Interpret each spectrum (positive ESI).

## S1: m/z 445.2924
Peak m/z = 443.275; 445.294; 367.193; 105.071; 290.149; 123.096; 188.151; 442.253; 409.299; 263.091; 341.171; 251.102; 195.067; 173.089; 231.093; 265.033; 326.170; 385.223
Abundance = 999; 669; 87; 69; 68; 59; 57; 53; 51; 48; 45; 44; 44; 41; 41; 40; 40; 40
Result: By mass alone: 105.071 C8H9+. tR 6.4 min.

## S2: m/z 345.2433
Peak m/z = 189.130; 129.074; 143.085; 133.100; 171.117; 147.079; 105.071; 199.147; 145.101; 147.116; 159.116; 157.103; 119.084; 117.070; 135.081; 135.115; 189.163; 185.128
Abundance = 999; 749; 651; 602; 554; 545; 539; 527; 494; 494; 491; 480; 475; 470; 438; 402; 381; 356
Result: Ion formula probably C22H33O3+. tR 5.9 min.

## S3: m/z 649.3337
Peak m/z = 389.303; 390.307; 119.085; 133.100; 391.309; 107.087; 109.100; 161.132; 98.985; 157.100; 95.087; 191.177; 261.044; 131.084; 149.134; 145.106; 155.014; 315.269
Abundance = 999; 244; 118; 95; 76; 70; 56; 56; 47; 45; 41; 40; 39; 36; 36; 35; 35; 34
ann = C25H41O3+; -; C9H11+; C10H13+; -; -; C8H13+; C12H17+; H4O4P+; C12H13+; -; -; -; -; -; -; -; -
Result: Tentatively the lipid LPI 22:4 (C31H53O12P, [M+H]+). tR 6.0 min.

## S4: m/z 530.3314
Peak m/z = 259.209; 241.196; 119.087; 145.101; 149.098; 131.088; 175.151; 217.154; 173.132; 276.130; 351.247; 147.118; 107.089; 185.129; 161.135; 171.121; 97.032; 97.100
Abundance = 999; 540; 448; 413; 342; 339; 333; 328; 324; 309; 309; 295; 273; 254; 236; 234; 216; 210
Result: By mass alone: 147.118 C11H15+. tR 5.7 min.

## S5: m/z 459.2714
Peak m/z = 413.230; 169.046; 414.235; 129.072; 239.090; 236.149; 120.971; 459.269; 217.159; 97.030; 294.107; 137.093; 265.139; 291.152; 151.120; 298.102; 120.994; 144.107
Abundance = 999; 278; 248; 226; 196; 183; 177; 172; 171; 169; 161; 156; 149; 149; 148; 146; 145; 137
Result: Precursor loses C2H6O to 413.230. By mass alone: 97.030 C5H5O2+. tR 6.1 min.

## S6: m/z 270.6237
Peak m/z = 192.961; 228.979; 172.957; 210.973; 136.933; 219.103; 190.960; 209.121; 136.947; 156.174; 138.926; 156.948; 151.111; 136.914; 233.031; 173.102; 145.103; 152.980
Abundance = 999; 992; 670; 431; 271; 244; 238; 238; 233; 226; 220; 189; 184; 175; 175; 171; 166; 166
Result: Unassigned. tR 5.8 min.

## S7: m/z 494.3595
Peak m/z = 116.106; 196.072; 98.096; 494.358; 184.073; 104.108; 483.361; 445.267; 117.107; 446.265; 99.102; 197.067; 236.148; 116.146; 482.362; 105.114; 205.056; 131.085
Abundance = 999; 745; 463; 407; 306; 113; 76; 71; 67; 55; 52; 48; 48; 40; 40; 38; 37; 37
ann = C6H14NO+; C6H15NO4P+; C6H12N+; C25H53NO6P+ (precursor); C5H15NO4P+; C5H14NO+; -; -; -; -; -; -; -; -; -; -; -; -
Result: Ion formula probably C25H53NO6P+. Class: Glycerophospholipids. tR 6.2 min.

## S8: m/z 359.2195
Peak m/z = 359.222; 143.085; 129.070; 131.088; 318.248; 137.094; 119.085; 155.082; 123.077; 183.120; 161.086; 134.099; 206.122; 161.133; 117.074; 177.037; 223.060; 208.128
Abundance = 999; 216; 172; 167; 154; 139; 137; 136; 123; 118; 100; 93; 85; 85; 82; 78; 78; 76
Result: Ion formula probably C20H32NaO4+. tR 5.8 min.

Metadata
Organism: Oculina patagonica
MS platform: maXis
Treatment: coral with the two vibrios in the same membrane
Method: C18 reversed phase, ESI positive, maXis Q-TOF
Setting: 20 °C
Material: coral tissue
Dataset: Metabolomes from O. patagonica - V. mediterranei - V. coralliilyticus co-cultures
